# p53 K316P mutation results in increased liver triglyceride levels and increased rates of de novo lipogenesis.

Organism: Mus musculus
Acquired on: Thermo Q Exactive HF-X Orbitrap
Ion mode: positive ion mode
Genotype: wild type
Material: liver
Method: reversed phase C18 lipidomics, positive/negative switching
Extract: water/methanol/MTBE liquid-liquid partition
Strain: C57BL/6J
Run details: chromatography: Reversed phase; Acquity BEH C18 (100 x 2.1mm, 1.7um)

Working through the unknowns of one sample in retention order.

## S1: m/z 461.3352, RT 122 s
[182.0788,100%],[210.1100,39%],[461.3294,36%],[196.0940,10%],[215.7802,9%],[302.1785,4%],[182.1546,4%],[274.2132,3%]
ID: Formula candidates: C22H45N4O6+ (79% of fragment height).

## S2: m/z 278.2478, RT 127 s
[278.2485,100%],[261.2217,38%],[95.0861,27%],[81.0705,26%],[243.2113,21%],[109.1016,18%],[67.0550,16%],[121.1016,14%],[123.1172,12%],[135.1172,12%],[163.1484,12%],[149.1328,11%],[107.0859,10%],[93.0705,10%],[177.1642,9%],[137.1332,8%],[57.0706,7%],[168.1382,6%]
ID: Losses from the precursor: NH3 to 261.2217, H2O + NH3 to 243.2113. Assigned ions: 261.2217 C18H29O+, 243.2113 C18H27+, 95.0861 C7H11+, 81.0705 C6H9+. Probably FA 18:3 amide, C18H31NO, as [M+H]+.

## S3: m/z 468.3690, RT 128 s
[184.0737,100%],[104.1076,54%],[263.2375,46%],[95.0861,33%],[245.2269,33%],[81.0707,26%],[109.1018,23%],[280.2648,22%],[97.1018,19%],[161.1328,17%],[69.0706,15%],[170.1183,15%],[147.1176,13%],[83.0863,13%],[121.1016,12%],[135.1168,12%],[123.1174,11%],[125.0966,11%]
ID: Small ions: 104.1076 C5H14NO+, 95.0861 C7H11+, 81.0707 C6H9+.
